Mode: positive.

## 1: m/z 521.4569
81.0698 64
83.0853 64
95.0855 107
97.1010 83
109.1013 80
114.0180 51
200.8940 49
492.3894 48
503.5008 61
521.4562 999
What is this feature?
Composition C33H61O4+; not identified further. This scan alone may not settle the call. Retention 886 s.

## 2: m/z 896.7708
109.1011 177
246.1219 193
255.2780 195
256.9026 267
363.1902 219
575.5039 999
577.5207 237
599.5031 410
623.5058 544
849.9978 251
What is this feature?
Composition C57H102NO6+; not identified further. Retention 991 s.

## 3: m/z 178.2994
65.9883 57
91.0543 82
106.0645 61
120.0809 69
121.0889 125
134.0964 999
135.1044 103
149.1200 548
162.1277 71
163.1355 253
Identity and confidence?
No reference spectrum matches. No confident formula. Retention 872 s.

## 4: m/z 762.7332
502.4954 28
520.4639 21
520.5096 999 C34H66NO2+
534.5253 47 C35H68NO2+
762.7336 48 C49H96NO4+ precursor
Annotation?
Best ion formula, uncertain: C49H96NO4+. (p = 0.81). Retention 869 s.

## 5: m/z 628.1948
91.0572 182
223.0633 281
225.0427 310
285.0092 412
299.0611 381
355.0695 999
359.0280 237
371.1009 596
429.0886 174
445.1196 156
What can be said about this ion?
Likely siloxane background ion. (p = 0.95). Retention 838 s.

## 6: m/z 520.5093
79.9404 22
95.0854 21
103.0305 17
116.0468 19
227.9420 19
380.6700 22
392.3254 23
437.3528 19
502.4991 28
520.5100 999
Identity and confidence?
Best ion formula, uncertain: C34H66NO2+. Retention 837 s.

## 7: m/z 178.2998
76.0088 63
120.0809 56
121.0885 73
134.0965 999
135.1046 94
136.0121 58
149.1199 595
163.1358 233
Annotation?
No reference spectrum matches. No confident formula. Retention 953 s.

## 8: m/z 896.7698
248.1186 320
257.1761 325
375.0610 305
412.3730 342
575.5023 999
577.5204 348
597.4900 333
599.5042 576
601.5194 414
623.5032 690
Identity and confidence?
Composition C57H102NO6+; not identified further. Retention 904 s.

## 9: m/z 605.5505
81.0696 88 C6H9+
83.0853 71 C6H11+
95.0852 108 C7H11+
97.1009 54 C7H13+
109.1008 62 C8H13+
121.1008 38 C9H13+
123.1163 33 C9H15+
177.1267 71 C12H17O+
263.1638 40 C16H23O3+
605.5515 999 C39H73O4+ precursor
Which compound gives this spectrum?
Best ion formula, uncertain: C39H73O4+. (p = 0.79). Retention 961 s.

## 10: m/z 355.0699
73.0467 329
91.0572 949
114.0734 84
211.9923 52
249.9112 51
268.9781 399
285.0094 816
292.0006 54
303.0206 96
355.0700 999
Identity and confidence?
Likely siloxane background ion. (p = 0.95). Retention 839 s.

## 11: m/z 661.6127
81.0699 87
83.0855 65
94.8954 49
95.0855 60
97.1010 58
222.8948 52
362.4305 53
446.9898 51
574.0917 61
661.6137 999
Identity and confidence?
Best ion formula, uncertain: C43H81O4+. Retention 894 s.

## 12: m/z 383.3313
81.0697 120 C6H9+
200.8233 42
256.0526 47
383.3308 999 C27H43O+ precursor
Identity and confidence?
Best ion formula, uncertain: C27H43O+. This scan alone may not settle the call. (p = 0.80). Retention 884 s.
Candidates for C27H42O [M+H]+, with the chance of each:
3,5-cholestadien-7-one, CC(C)CCCC(C)C1CCC2C3C(=O)C=C4C=CCCC4(C)C3CCC12C: 33%
CC(C)CCCC(C)C1CCC2C3C(C=O)=C4C=CCCC4(C)C3CCC12C: 5%
CC(C)CCCC(C)C1CCC2C3CC=C4C(=O)C=CCC4(C)C3CCC12C: 3%
not listed: 59%

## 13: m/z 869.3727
91.0541 246 C7H7+
119.0854 528 C9H11+
263.0831 106 C14H16O3P+
341.1303 88 C20H22O3P+
395.2372 171 C29H31O+
633.2165 160 C35H39O7P2+
673.2481 137
751.2956 328
791.3273 181 C47H53O7P2+ loss of C6H6
869.3746 999 C53H59O7P2+ precursor
Annotation?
C53H59O7P2+; most likely C53H58O7P2 as [M+H]+. No structure assigned. (p = 0.78). Retention 893 s.
Candidates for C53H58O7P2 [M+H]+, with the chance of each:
CC(C)(c1ccccc1)c1ccc(OP2OCC3(CO2)COP(=O)(Oc2ccc(C(C)(C)c4ccccc4)cc2C(C)(C)c2ccccc2)OC3)c(C(C)(C)c2ccccc2)c1 (in silico): 15%
not listed: 85%

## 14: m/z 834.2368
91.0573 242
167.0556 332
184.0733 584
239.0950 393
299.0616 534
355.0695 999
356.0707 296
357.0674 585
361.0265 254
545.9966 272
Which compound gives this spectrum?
Likely siloxane background ion. (p = 0.95). Retention 871 s.

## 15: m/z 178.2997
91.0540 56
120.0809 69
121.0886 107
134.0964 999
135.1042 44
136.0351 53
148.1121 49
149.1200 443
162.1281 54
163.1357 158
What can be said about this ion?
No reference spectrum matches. No confident formula. Retention 998 s.

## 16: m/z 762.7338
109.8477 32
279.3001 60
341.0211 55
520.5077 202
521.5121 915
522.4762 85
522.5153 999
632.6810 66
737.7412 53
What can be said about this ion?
Best ion formula, uncertain: C49H96NO4+. This scan alone may not settle the call. Retention 985 s.

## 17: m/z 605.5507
81.0696 90 C6H9+
83.0853 38 C6H11+
95.0854 71 C7H11+
109.1011 47 C8H13+
111.1167 35 C8H15+
121.1010 44 C9H13+
178.1305 37
207.1006 50 C12H15O3+
263.1641 36 C16H23O3+
605.5510 999 C39H73O4+ precursor
What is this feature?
Best ion formula, uncertain: C39H73O4+. (p = 0.85). Retention 879 s.

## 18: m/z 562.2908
90.0476 52
104.0527 93 C4H10NS+
180.8534 56
185.0918 97 C8H13N2O3+
194.9050 56
229.1545 999 C11H21N2O3+
262.9900 67
328.0492 62
360.1948 112 C16H30N3O4S+
516.1041 58
Annotation?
C24H44N5O8S+; most likely C24H43N5O8S as [M+H]+. No structure assigned. This scan alone may not settle the call. (p = 0.85). Retention 966 s.

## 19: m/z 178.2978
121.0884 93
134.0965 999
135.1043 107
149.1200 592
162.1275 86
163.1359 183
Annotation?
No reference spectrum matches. No confident formula. Retention 943 s.

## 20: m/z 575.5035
79.0540 35 C6H7+
81.0694 116 C6H9+
83.0853 35 C6H11+
85.1008 37 C6H13+
95.0852 119 C7H11+
109.1009 43 C8H13+
121.1007 34 C9H13+
137.1318 30 C10H17+
149.1321 30 C11H17+
575.5040 999 C37H67O4+ precursor
What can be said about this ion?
C37H67O4+; most likely C37H68O5 as [M+H-H2O]+. No structure assigned. Likely class: Glycerolipids. (p = 0.85). Retention 875 s.

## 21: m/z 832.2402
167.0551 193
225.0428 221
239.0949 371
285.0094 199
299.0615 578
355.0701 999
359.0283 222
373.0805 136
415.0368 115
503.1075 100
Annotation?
Likely siloxane background ion. (p = 0.95). Retention 908 s.

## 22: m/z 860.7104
163.1869 50
180.1815 56
368.0570 61
489.0219 72
520.5086 999 C34H66NO2+
534.5260 140
538.5189 461 C34H68NO3+
560.7054 78
675.6276 78 C44H83O4+ loss of C5H16NO4P
762.7327 112 C49H96NO4+ loss of H3PO4
Best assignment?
Best ion formula, uncertain: C49H99NO8P+. (p = 0.83). Retention 952 s.

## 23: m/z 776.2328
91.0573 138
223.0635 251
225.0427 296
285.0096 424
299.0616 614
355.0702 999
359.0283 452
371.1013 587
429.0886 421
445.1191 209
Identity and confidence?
Likely siloxane background ion. (p = 0.95). Retention 923 s.

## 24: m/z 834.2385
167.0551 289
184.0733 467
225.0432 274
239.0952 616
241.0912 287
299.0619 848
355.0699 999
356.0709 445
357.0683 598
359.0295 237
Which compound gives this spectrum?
Likely siloxane background ion. (p = 0.95). Retention 901 s.

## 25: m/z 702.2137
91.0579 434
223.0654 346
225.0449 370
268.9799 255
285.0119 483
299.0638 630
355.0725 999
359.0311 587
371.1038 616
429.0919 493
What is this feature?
Likely siloxane background ion. (p = 0.95). Retention 873 s.

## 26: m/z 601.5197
81.0696 98 C6H9+
83.0853 50 C6H11+
93.0697 33 C7H9+
95.0852 136 C7H11+
97.1011 48 C7H13+
109.1010 75 C8H13+
121.1009 44 C9H13+
149.1325 39 C11H17+
212.8311 35
601.5201 999 C39H69O4+ precursor
What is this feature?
Best ion formula, uncertain: C39H69O4+. Retention 1006 s.

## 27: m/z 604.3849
83.0856 108 C6H11+
87.0440 178 C4H7O2+
111.8490 99
121.0649 139 C8H9O+
177.1273 818 C12H17O+
207.1013 641 C12H15O3+
224.7760 110
263.1641 999 C16H23O3+
475.2317 189 C26H35O8+ loss of C8H19N
604.3873 139 C34H54NO8+ precursor
Best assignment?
[M+NH4]+ of C34H50O8; probably Cc1cc(CCC(=O)OCCOCCOCCOC(=O)CCc2cc(C)c(O)c(C(C)(C)C)c2)cc(C(C)(C)C)c1O or a near isomer. (p = 0.90). Retention 969 s.
Candidates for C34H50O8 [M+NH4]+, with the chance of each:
Cc1cc(CCC(=O)OCCOCCOCCOC(=O)CCc2cc(C)c(O)c(C(C)(C)C)c2)cc(C(C)(C)C)c1O: 40%
not listed: 60%

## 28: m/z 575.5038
77.0317 28
81.0695 102 C6H9+
83.0852 30 C6H11+
95.0852 92 C7H11+
109.1011 45 C8H13+
122.0121 29
232.2228 30
310.1047 30
473.2775 28
575.5037 999 C37H67O4+ precursor
Which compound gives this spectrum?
Best ion formula, uncertain: C37H67O4+. (p = 0.73). Retention 950 s.

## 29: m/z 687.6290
81.0698 87 C6H9+
83.0853 32 C6H11+
95.0854 101 C7H11+
109.1011 59 C8H13+
214.8681 31
281.2196 35
319.1862 38
436.0391 38
636.3306 32
687.6285 999 C45H83O4+ precursor
Annotation?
Best ion formula, uncertain: C45H83O4+. (p = 0.79). Retention 924 s.

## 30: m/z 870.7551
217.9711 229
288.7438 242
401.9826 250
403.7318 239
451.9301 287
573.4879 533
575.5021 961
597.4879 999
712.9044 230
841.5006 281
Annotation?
Composition C55H100NO6+; not identified further. Retention 850 s.

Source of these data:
MS platform: Orbitrap Fusion Lumos
Preparation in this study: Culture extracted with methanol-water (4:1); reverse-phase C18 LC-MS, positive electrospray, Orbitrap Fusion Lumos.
Run details: run type: pooled QC; method: C18 reverse phase, positive ESI, Orbitrap Fusion Lumos
Title: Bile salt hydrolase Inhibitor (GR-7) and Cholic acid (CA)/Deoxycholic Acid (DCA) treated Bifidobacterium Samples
